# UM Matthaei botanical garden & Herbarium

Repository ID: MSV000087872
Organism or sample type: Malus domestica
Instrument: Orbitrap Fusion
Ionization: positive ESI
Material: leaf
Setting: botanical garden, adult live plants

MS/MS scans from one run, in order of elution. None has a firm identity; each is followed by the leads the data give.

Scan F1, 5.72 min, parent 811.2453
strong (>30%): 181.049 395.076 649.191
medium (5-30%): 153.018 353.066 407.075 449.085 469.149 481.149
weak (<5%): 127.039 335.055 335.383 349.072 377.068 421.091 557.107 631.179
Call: Best ion formula, uncertain: C40H43O18+.
Peak assignments: 153.018: C7H5O4+; 181.049: C9H9O4+; 353.066: C19H13O7+; 395.076: C21H15O8+; 407.075: C22H15O8+; 469.149: C25H25O9+; 481.149: C26H25O9+; 649.191: C34H33O13+

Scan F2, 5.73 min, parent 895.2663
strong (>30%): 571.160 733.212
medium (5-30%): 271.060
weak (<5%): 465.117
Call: Losses from the precursor: C6H10O5 to 733.212, C12H20O10 to 571.160. No confident formula. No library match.

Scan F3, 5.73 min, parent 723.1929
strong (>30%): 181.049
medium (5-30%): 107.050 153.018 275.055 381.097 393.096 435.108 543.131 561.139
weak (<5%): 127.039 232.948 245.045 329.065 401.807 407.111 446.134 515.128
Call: Best ion formula, uncertain: C36H35O16+.
Peak assignments: 107.050: C7H7O+; 153.018: C7H5O4+; 181.049: C9H9O4+; 245.045: C13H9O5+; 275.055: C14H11O6+; 381.097: C21H17O7+; 393.096: C22H17O7+; 435.108: C24H19O8+; 543.131: C30H23O10+; 561.139: C30H25O11+

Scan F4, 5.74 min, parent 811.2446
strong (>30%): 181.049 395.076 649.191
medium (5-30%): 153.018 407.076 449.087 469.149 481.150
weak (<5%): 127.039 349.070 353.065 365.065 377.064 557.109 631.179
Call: Best ion formula, uncertain: C40H43O18+.
Peak assignments: 153.018: C7H5O4+; 181.049: C9H9O4+; 353.065: C19H13O7+; 395.076: C21H15O8+; 407.076: C22H15O8+; 449.087: C24H17O9+; 469.149: C25H25O9+; 481.150: C26H25O9+; 631.179: C34H31O12+; 649.191: C34H33O13+

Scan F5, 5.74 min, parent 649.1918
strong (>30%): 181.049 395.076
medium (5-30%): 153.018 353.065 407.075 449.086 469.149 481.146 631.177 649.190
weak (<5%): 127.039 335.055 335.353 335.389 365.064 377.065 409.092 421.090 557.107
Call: Ranked ion formulas (unconfirmed): C34H33O13+, score 0.64; C27H38O16P+, score 0.09. Top candidate: [M+H]+ of C34H32O13. If C34H33O13+: fragments: 481.146 C33H21O4+, 469.149 C25H25O9+, 449.086 C24H17O9+, 407.075 C22H15O8+, 395.076 C21H15O8+, 353.065 C19H13O7+, 335.055 C19H11O6+, 181.049 C9H9O4+, 153.018 C7H5O4+. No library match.

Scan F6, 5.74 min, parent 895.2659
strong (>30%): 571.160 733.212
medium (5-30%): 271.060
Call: Losses from the precursor: C6H10O5 to 733.212, C12H20O10 to 571.160. No confident formula. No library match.

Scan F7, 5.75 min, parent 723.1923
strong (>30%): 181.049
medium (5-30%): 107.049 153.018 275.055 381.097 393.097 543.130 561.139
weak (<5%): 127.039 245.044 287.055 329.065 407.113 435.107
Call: Best ion formula, uncertain: C36H35O16+.
Peak assignments: 107.049: C7H7O+; 153.018: C7H5O4+; 181.049: C9H9O4+; 275.055: C14H11O6+; 329.065: C17H13O7+; 381.097: C21H17O7+; 393.097: C22H17O7+; 435.107: C24H19O8+; 543.130: C30H23O10+; 561.139: C30H25O11+

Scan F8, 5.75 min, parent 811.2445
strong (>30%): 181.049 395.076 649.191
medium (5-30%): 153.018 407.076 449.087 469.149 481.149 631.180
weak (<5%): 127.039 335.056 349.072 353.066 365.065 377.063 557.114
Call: Best ion formula, uncertain: C40H43O18+.
Peak assignments: 153.018: C7H5O4+; 181.049: C9H9O4+; 395.076: C21H15O8+; 407.076: C22H15O8+; 449.087: C24H17O9+; 469.149: C25H25O9+; 481.149: C26H25O9+; 631.180: C34H31O12+; 649.191: C34H33O13+

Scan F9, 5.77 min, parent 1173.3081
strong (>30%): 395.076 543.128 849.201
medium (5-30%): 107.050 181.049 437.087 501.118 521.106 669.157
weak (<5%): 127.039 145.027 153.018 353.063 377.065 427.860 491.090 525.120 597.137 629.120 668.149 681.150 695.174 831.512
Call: Best ion formula, uncertain: C57H57O27+.
Peak assignments: 107.050: C7H7O+; 153.018: C7H5O4+; 181.049: C9H9O4+; 395.076: C21H15O8+; 437.087: C23H17O9+; 501.118: C28H21O9+; 669.157: C18H37O26+; 849.201: C45H37O17+

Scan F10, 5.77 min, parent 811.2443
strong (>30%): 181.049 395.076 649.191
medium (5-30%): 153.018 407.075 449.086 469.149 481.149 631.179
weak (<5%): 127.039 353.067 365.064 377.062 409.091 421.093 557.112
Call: Best ion formula, uncertain: C40H43O18+.
Peak assignments: 153.018: C7H5O4+; 181.049: C9H9O4+; 395.076: C21H15O8+; 407.075: C22H15O8+; 449.086: C24H17O9+; 469.149: C25H25O9+; 481.149: C26H25O9+; 631.179: C34H31O12+; 649.191: C34H33O13+

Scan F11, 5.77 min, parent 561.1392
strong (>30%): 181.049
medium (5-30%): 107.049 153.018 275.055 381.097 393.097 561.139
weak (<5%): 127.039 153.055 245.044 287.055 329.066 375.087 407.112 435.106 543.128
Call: Best ion formula, uncertain: C30H25O11+.
Peak assignments: 107.049: C7H7O+; 153.018: C7H5O4+; 181.049: C9H9O4+; 275.055: C14H11O6+; 381.097: C21H17O7+; 393.097: C22H17O7+; 561.139: precursor

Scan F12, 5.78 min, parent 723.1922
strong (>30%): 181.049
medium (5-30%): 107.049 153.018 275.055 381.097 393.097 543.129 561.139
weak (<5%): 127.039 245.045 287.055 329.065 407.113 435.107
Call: Best ion formula, uncertain: C36H35O16+.
Peak assignments: 107.049: C7H7O+; 153.018: C7H5O4+; 181.049: C9H9O4+; 275.055: C14H11O6+; 329.065: C17H13O7+; 381.097: C21H17O7+; 393.097: C22H17O7+; 435.107: C24H19O8+; 543.129: C30H23O10+; 561.139: C30H25O11+

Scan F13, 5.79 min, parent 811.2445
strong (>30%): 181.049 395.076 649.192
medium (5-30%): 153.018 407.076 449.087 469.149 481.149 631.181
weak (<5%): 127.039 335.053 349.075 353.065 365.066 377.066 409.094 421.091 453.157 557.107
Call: Best ion formula, uncertain: C40H43O18+.
Peak assignments: 153.018: C7H5O4+; 181.049: C9H9O4+; 353.065: C19H13O7+; 395.076: C21H15O8+; 407.076: C22H15O8+; 449.087: C24H17O9+; 469.149: C25H25O9+; 481.149: C26H25O9+; 557.107: C30H21O11+; 631.181: C34H31O12+; 649.192: C34H33O13+

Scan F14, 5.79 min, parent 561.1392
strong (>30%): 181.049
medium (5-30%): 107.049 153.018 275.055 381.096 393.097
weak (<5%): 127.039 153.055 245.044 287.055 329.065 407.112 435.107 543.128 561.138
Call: Best ion formula, uncertain: C30H25O11+.
Peak assignments: 107.049: C7H7O+; 153.018: C7H5O4+; 181.049: C9H9O4+; 275.055: C14H11O6+; 381.096: C21H17O7+; 393.097: C22H17O7+; 561.138: precursor

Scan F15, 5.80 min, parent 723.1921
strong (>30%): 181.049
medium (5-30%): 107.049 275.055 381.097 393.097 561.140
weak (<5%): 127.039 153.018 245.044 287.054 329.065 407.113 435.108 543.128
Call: Best ion formula, uncertain: C36H35O16+.
Peak assignments: 107.049: C7H7O+; 153.018: C7H5O4+; 181.049: C9H9O4+; 275.055: C14H11O6+; 329.065: C17H13O7+; 381.097: C21H17O7+; 393.097: C22H17O7+; 407.113: C23H19O7+; 435.108: C24H19O8+; 543.128: C30H23O10+; 561.140: C30H25O11+

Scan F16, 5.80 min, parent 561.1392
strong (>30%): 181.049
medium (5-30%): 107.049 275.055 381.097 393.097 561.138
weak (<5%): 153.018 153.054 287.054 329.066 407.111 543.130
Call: Best ion formula, uncertain: C30H25O11+.
Peak assignments: 107.049: C7H7O+; 153.018: C7H5O4+; 181.049: C9H9O4+; 275.055: C14H11O6+; 381.097: C21H17O7+; 393.097: C22H17O7+; 407.111: C23H19O7+; 561.138: precursor

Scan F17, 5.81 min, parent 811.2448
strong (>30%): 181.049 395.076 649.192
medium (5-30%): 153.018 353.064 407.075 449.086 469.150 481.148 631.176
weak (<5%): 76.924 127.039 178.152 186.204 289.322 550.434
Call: Best ion formula, uncertain: C40H43O18+.
Peak assignments: 153.018: C7H5O4+; 181.049: C9H9O4+; 395.076: C21H15O8+; 407.075: C22H15O8+; 449.086: C24H17O9+; 469.150: C25H25O9+; 481.148: C26H25O9+; 649.192: C34H33O13+

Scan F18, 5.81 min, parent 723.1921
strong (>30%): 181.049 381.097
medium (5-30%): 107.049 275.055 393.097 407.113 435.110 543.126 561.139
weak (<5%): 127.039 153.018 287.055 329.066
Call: Best ion formula, uncertain: C36H35O16+.
Peak assignments: 107.049: C7H7O+; 181.049: C9H9O4+; 275.055: C14H11O6+; 381.097: C21H17O7+; 393.097: C22H17O7+; 407.113: C23H19O7+; 435.110: C24H19O8+; 561.139: C30H25O11+

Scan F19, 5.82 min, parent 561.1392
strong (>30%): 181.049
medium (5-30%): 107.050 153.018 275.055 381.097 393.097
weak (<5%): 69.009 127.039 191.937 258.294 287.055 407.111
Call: Best ion formula, uncertain: C30H25O11+.
Peak assignments: 107.050: C7H7O+; 153.018: C7H5O4+; 181.049: C9H9O4+; 275.055: C14H11O6+; 381.097: C21H17O7+; 393.097: C22H17O7+; 407.111: C23H19O7+
